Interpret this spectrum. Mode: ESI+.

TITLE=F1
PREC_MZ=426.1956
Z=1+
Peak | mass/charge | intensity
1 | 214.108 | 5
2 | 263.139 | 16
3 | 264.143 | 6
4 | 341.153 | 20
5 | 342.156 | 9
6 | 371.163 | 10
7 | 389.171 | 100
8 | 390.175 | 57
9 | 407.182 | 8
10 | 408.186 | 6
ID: Ion C20H29N2O8+, likely [M+H]+ of C20H28N2O8; structure open. Class: Carboxylic acids and derivatives. What was isolated is the M+1 isotope of that ion. Retention 1.3 min.

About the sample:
Source: Viridibacillus sp. OK051
Acquired on: Q Exactive
Preparation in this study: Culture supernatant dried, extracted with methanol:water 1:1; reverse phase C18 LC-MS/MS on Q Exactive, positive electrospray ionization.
Run details: extract: methanol-water (1:1); strain: Viridibacillus sp. OK051; method: C18 reverse phase, positive mode, Q Exactive; material: culture supernatant; medium: R2A
Study: Populus trees 153 microbial isolates
MassIVE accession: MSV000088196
